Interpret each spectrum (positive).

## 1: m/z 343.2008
mz=101.0207 rel_int=10.3 id=C2H6NaO3+, mz=105.0346 rel_int=55.3 id=C7H5O+, mz=123.1147 rel_int=19.7, mz=137.0611 rel_int=12.3 id=C8H9O2+, mz=145.0501 rel_int=59.8, mz=163.0753 rel_int=63.9 id=C10H11O2+, mz=181.0510 rel_int=15.7, mz=201.0437 rel_int=10.3, mz=202.1083 rel_int=100.0, mz=203.1096 rel_int=12.7, mz=227.0619 rel_int=11.6, mz=228.1250 rel_int=12.8, mz=229.0746 rel_int=13.9, mz=231.0527 rel_int=11.1, mz=245.0662 rel_int=11.1, mz=257.0691 rel_int=11.5, mz=281.1079 rel_int=11.8, mz=299.1168 rel_int=18.8, mz=341.1543 rel_int=23.2, mz=341.1950 rel_int=59.9, mz=341.2686 rel_int=11.3, mz=343.2039 rel_int=12.9
Identity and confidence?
Ion formula probably C18H28N2NaO3+. This ion alone may not settle the call. RT = 2.9 min

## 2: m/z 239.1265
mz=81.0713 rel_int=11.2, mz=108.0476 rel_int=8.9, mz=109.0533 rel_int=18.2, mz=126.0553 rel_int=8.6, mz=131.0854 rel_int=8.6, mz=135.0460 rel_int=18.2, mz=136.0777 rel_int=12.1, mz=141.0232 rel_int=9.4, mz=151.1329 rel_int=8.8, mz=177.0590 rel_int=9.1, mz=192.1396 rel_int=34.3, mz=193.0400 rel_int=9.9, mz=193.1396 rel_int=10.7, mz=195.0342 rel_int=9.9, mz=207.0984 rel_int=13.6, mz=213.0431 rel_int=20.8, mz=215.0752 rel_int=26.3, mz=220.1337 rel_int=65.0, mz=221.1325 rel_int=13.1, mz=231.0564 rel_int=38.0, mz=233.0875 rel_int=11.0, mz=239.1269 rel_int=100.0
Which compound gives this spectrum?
Ion formula probably C13H19O4+. This scan alone may not settle the call. Much of the strong signal is not assigned to this ion. RT = 2.9 min

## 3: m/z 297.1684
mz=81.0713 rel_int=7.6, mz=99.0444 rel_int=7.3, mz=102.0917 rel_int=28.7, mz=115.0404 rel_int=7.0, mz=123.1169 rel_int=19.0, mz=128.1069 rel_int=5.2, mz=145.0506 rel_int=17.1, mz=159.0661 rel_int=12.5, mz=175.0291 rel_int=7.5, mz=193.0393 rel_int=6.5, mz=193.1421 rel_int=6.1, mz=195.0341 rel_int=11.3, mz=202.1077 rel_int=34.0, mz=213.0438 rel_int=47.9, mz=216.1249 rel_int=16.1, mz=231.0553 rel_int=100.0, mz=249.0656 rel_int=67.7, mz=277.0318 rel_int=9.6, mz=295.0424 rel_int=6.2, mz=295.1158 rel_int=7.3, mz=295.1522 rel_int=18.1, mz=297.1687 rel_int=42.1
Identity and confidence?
Ion formula probably C16H25O5+. This spectrum alone may not be enough to confirm it. Much of the strong signal is not assigned to this ion. RT = 2.9 min

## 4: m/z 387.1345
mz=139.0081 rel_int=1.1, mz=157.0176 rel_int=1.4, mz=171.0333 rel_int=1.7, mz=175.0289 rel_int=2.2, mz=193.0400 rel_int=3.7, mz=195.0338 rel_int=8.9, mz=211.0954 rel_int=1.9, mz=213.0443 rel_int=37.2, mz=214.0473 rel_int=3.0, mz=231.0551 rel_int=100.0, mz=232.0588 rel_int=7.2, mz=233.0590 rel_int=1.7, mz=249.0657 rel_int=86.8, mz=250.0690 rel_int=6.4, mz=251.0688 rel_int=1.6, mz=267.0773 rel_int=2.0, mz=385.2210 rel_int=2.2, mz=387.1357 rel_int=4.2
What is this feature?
Ranked ion formulas (unconfirmed): C20H20FN2O5+, score 0.09. RT = 3.0 min

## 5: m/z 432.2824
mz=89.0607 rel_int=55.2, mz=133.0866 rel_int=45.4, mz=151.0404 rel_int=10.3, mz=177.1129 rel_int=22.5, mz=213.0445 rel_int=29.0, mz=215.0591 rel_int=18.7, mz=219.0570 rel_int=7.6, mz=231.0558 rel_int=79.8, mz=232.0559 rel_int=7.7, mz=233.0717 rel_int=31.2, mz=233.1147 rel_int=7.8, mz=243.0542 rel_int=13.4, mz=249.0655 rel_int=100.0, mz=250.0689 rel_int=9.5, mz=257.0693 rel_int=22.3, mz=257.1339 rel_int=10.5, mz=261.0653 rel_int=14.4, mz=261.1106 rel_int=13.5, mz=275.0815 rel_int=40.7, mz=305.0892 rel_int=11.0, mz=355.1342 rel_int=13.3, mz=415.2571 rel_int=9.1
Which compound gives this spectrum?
Ion formula probably C18H42NO10+. Much of the strong signal is not assigned to this ion. RT = 3.0 min

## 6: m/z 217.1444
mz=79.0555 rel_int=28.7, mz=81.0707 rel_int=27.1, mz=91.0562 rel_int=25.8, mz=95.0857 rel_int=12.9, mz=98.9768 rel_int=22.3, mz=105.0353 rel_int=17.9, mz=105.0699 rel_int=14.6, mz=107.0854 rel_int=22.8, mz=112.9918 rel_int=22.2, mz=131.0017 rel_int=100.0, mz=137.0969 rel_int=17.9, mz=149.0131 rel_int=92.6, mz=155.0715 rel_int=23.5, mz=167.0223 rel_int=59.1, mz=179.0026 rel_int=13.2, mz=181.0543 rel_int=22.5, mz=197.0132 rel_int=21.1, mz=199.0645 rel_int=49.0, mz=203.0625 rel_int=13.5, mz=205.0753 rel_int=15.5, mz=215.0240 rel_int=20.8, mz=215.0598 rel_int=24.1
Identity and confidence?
Ion formula probably C11H21O4+. Much of the strong signal is not assigned to this ion. RT = 3.0 min

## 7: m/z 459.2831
mz=87.0464 rel_int=7.8, mz=89.0610 rel_int=100.0 id=C4H9O2+, mz=107.0715 rel_int=5.8 id=C4H11O3+, mz=133.0865 rel_int=89.2 id=C6H13O3+, mz=145.0555 rel_int=6.4, mz=167.0714 rel_int=9.6 id=C9H11O3+, mz=177.1137 rel_int=19.2 id=C8H17O4+, mz=181.0489 rel_int=15.7 id=C9H9O4+, mz=187.0772 rel_int=6.1 id=C12H11O2+, mz=211.0723 rel_int=5.8, mz=216.1259 rel_int=6.8, mz=233.0754 rel_int=9.4, mz=243.0925 rel_int=5.9, mz=246.1344 rel_int=8.4, mz=247.0910 rel_int=7.2, mz=249.0748 rel_int=8.3, mz=249.1125 rel_int=32.8 id=C14H17O4+, mz=259.0883 rel_int=6.7, mz=320.1031 rel_int=7.2, mz=329.1102 rel_int=8.1, mz=457.2021 rel_int=8.9, mz=457.2477 rel_int=16.9
Best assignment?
[M+H]+ of C20H42O11, probably decaethylene glycol, OCCOCCOCCOCCOCCOCCOCCOCCOCCOCCO. RT = 3.1 min.
Ranked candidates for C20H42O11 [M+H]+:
decaethylene glycol, OCCOCCOCCOCCOCCOCCOCCOCCOCCOCCO: 0.80
none of these: 0.20

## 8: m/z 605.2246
mz=167.0707 rel_int=1.9 id=C9H11O3+, mz=181.0495 rel_int=2.7, mz=249.1134 rel_int=9.9 id=C14H17O4+, mz=250.1175 rel_int=2.8, mz=265.1449 rel_int=1.1 id=C15H21O4+, mz=291.1213 rel_int=9.4, mz=292.1277 rel_int=1.5, mz=293.1375 rel_int=1.9, mz=295.1534 rel_int=1.2, mz=307.1508 rel_int=1.4, mz=320.1053 rel_int=1.7, mz=321.1321 rel_int=2.1, mz=323.1508 rel_int=1.8 id=C17H23O6+, mz=337.1081 rel_int=3.6, mz=365.1408 rel_int=4.0, mz=397.1268 rel_int=1.6 id=C20H22NaO7+, mz=444.1791 rel_int=1.2, mz=445.1841 rel_int=3.1, mz=495.1603 rel_int=3.0, mz=521.1876 rel_int=1.2, mz=590.1975 rel_int=1.9, mz=605.2245 rel_int=100.0 id=precursor
What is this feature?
Tentatively Lyoniresinol 9'-glucoside, COc1cc(C2c3c(cc(OC)c(O)c3OC)CC(CO)C2COC2OC(CO)C(O)C(O)C2O)cc(OC)c1O or a related isomer (C28H38O13, [M+Na]+). This scan alone may not settle the call. RT = 3.1 min.
Ranked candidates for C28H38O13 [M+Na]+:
Lyoniresinol 9'-glucoside, COc1cc(C2c3c(cc(OC)c(O)c3OC)CC(CO)C2COC2OC(CO)C(O)C(O)C2O)cc(OC)c1O: 0.52
none of these: 0.48

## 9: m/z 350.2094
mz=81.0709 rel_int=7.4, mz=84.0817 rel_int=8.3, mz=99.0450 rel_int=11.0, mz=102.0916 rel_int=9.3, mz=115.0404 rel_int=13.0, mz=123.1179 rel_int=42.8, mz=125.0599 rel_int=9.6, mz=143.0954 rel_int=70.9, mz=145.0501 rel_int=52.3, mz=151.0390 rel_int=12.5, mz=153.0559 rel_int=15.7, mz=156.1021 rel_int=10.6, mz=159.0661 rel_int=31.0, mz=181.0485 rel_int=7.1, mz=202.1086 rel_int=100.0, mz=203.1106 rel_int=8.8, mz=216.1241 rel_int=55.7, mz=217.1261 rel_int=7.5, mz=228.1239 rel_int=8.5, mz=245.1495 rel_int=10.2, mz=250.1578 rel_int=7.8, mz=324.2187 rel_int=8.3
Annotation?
Ranked ion formulas (unconfirmed): C16H33NO5P+, score 0.43. By mass alone: 123.1179 C9H15+, 84.0817 C5H10N+, 81.0709 C6H9+. RT = 3.2 min

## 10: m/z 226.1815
mz=70.0667 rel_int=20.4 id=C4H8N+, mz=87.0452 rel_int=26.4 id=C4H7O2+, mz=95.0874 rel_int=15.3 id=C7H11+, mz=97.0659 rel_int=14.5 id=C6H9O+, mz=98.0610 rel_int=100.0 id=C5H8NO+, mz=105.0332 rel_int=11.0 id=C7H5O+, mz=105.0698 rel_int=15.5 id=C8H9+, mz=107.0852 rel_int=10.7 id=C8H11+, mz=116.0703 rel_int=26.6 id=C5H10NO2+, mz=121.0288 rel_int=21.1, mz=121.1027 rel_int=11.0 id=C9H13+, mz=123.0805 rel_int=17.6 id=C8H11O+, mz=133.1022 rel_int=17.4 id=C10H13+, mz=138.9632 rel_int=13.1, mz=149.0965 rel_int=27.9 id=C10H13O+, mz=151.1141 rel_int=14.2, mz=156.9750 rel_int=19.2, mz=161.0981 rel_int=12.2, mz=174.9871 rel_int=38.8, mz=184.9702 rel_int=46.1, mz=215.0597 rel_int=9.7, mz=226.1815 rel_int=35.5 id=precursor
What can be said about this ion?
C13H24NO2+; most likely C13H23NO2 as [M+H]+. No structure assigned. RT = 3.2 min.
Ranked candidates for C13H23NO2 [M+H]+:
CC(C)(C)C1=CCN(CCCC(=O)O)CC1 (in silico): 0.11
none of these: 0.89

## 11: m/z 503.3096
mz=89.0606 rel_int=100.0 id=C4H9O2+, mz=133.0864 rel_int=97.8 id=C6H13O3+, mz=177.1134 rel_int=24.0 id=C8H17O4+, mz=181.0500 rel_int=22.0 id=C9H9O4+, mz=229.0761 rel_int=23.5, mz=233.0758 rel_int=12.0, mz=247.0926 rel_int=32.3, mz=251.1260 rel_int=34.2 id=C14H19O4+, mz=259.0891 rel_int=17.0, mz=261.1108 rel_int=21.7 id=C15H17O4+, mz=265.1058 rel_int=26.6 id=C14H17O5+, mz=265.1422 rel_int=46.0 id=C15H21O4+, mz=267.1581 rel_int=18.3 id=C15H23O4+, mz=275.0863 rel_int=48.8, mz=277.1044 rel_int=30.4, mz=279.1226 rel_int=13.8, mz=281.1378 rel_int=11.7, mz=283.1515 rel_int=18.5, mz=291.1190 rel_int=13.5, mz=500.2000 rel_int=29.7, mz=501.2065 rel_int=14.5, mz=501.2422 rel_int=14.7
What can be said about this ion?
[M+H]+ of C22H46O12, probably undecaethylene glycol, OCCOCCOCCOCCOCCOCCOCCOCCOCCOCCOCCO. This scan alone may not settle the call. RT = 3.2 min.
Ranked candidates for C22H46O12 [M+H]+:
undecaethylene glycol, OCCOCCOCCOCCOCCOCCOCCOCCOCCOCCOCCO: 0.79
none of these: 0.21

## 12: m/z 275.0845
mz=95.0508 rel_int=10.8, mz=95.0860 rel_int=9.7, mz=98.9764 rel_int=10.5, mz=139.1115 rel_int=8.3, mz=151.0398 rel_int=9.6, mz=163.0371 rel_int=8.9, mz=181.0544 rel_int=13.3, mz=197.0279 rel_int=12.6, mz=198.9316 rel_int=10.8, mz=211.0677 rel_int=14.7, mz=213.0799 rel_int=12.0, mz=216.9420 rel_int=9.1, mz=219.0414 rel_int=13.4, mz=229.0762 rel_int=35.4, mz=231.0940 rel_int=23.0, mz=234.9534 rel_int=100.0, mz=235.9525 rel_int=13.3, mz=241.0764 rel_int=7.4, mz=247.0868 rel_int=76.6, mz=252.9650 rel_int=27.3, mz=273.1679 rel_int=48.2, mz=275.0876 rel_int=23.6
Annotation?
Losses from the precursor: CO2 to 231.0940, CH2O2 + H2O to 211.0677. By mass alone: 95.0508 C6H7O+. RT = 3.2 min

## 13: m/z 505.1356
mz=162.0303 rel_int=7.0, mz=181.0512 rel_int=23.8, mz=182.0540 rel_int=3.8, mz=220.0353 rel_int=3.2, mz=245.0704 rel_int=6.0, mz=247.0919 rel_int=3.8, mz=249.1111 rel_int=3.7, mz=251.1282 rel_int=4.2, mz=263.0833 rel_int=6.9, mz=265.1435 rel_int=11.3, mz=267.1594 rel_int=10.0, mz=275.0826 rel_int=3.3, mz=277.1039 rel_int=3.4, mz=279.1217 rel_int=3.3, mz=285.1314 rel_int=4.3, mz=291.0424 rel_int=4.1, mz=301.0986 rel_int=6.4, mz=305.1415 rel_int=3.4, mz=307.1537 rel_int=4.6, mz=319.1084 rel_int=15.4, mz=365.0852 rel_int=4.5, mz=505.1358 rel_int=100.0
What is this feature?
Ion formula probably C24H25O12+. RT = 3.3 min

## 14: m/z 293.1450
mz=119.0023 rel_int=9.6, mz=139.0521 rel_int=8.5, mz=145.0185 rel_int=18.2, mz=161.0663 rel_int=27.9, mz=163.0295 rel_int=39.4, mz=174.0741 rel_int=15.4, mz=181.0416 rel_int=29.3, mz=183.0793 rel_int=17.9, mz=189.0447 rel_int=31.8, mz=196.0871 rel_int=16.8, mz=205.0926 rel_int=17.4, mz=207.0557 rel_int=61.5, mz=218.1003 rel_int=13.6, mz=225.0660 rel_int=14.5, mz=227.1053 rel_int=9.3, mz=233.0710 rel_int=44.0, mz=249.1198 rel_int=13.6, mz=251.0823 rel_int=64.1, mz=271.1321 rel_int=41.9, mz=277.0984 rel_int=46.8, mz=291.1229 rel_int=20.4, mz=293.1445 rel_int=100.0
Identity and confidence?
Reads as calcium adduct ion (CaC15H25O3+). RT = 3.3 min

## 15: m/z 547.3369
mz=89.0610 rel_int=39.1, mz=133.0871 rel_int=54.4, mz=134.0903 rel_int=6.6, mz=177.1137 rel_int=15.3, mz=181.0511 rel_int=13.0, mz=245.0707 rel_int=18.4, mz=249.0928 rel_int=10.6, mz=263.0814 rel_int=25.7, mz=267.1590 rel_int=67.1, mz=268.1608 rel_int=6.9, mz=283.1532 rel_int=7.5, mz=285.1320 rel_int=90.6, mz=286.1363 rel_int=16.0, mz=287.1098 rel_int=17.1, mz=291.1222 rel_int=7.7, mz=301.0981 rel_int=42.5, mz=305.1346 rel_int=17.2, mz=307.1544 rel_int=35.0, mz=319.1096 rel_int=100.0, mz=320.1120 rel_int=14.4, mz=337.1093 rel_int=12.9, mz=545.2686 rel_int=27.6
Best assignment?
The ion is C24H51O13+. RT = 3.3 min

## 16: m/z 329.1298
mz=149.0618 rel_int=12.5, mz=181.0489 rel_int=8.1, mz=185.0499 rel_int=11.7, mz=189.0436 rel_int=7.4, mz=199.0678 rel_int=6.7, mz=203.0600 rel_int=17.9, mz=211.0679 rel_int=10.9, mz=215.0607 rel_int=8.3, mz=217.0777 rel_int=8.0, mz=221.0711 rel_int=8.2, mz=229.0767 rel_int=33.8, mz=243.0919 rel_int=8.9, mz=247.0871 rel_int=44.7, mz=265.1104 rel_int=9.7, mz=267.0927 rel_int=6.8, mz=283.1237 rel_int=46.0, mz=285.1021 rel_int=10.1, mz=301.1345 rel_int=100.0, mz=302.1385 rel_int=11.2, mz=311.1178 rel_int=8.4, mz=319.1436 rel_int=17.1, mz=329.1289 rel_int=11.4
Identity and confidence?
Ranked ion formulas (unconfirmed): C18H18FN2O3+, score 0.71. Top candidate: [M+H]+ of C18H17FN2O3. Under C18H18FN2O3+: main product ions: 311.1178 C18H16FN2O2+, 301.1345 C17H18FN2O2+, 285.1021 C16H14FN2O2+, 283.1237 C17H16FN2O+, 267.0927 C16H12FN2O+, 211.0679 C13H8FN2+, 203.0600 C11H8FN2O+, 199.0678 C12H8FN2+, 185.0499 C11H6FN2+. Losses from the precursor: CO to 301.1345, CH2O2 to 283.1237. RT = 3.3 min

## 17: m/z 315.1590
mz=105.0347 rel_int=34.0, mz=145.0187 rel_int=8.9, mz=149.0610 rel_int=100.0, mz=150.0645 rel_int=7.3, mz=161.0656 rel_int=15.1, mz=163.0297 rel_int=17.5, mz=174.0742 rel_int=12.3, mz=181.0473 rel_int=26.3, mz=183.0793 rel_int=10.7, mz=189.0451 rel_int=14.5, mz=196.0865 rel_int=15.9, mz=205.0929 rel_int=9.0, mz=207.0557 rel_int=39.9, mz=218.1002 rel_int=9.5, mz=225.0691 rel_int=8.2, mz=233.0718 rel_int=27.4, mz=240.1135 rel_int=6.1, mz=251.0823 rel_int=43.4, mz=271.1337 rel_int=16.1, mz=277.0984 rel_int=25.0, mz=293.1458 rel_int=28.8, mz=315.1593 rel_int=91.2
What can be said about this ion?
Ion formula probably C19H23O4+. RT = 3.4 min

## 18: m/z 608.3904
mz=87.0458 rel_int=4.0, mz=89.0609 rel_int=45.8 id=C4H9O2+, mz=133.0870 rel_int=79.5 id=C6H13O3+, mz=134.0908 rel_int=6.3, mz=175.0979 rel_int=5.1 id=C8H15O4+, mz=177.1135 rel_int=38.8 id=C8H17O4+, mz=178.1162 rel_int=4.1, mz=221.1406 rel_int=7.4 id=C10H21O5+, mz=247.0886 rel_int=3.4, mz=267.1590 rel_int=100.0 id=C15H23O4+, mz=268.1639 rel_int=12.4, mz=291.1232 rel_int=3.8, mz=319.1094 rel_int=4.4, mz=363.1433 rel_int=6.1, mz=365.1415 rel_int=13.2, mz=365.1982 rel_int=6.2, mz=367.1783 rel_int=9.6, mz=367.2113 rel_int=8.4, mz=563.1840 rel_int=4.5, mz=591.3655 rel_int=20.8 id=C26H55O14+, mz=592.3688 rel_int=4.6, mz=608.3932 rel_int=7.2
What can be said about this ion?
Tentatively HO-PEG13-OH, OCCOCCOCCOCCOCCOCCOCCOCCOCCOCCOCCOCCOCCO (C26H54O14, [M+NH4]+). Likely class: Organooxygen compounds. RT = 3.4 min.
Ranked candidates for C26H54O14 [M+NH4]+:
HO-PEG13-OH, OCCOCCOCCOCCOCCOCCOCCOCCOCCOCCOCCOCCOCCO: 0.61
none of these: 0.39

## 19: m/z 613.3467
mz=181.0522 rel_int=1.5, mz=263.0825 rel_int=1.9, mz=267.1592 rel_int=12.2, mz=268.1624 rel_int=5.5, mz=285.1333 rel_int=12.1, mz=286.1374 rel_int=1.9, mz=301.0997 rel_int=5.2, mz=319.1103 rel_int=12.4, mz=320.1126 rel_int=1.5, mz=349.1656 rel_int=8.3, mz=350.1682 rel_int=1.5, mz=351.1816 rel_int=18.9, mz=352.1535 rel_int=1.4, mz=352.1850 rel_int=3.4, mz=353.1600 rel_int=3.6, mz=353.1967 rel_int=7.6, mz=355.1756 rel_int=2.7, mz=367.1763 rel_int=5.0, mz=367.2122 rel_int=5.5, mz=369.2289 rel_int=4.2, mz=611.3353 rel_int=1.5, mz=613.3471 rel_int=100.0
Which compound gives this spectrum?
Ion formula probably C26H54NaO14+. This ion alone may not settle the call. RT = 3.4 min

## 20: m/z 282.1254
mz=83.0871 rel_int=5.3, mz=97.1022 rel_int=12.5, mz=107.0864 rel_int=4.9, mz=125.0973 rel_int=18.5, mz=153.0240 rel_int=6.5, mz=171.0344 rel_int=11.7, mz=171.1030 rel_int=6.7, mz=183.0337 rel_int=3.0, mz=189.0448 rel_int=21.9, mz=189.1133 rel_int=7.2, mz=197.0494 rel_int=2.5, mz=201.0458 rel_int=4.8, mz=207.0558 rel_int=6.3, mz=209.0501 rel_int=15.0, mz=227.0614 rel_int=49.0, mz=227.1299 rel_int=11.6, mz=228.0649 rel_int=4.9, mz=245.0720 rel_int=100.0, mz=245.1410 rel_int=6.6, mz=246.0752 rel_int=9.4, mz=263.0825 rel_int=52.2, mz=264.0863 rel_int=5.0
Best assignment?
By mass alone: 97.1022 C7H13+, 83.0871 C6H11+. RT = 3.4 min

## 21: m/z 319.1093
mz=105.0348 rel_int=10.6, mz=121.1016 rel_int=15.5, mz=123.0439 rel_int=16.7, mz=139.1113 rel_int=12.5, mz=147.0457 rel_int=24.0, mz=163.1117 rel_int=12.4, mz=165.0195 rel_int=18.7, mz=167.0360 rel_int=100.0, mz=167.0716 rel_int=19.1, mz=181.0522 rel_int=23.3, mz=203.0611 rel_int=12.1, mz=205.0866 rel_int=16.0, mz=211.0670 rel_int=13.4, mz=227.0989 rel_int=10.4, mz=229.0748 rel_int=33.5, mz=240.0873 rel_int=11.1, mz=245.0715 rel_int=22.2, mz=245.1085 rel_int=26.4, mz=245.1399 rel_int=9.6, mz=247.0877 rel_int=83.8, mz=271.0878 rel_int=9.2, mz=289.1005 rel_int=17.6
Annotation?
Likely metal adduct ion. RT = 3.5 min

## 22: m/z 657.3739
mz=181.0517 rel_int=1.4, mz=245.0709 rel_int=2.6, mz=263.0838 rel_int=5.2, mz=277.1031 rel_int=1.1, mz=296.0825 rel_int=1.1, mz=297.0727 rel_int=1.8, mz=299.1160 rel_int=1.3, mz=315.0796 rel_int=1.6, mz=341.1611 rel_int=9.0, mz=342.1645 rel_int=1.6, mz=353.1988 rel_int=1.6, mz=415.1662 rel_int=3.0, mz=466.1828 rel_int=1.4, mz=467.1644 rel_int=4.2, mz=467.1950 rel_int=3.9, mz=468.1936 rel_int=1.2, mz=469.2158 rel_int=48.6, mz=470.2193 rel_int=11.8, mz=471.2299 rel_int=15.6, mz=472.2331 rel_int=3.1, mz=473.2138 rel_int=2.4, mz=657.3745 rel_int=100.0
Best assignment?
Ion formula probably C28H58NaO15+. This ion alone may not settle the call. RT = 3.5 min

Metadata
MS platform: impact
Run type: blank
Method: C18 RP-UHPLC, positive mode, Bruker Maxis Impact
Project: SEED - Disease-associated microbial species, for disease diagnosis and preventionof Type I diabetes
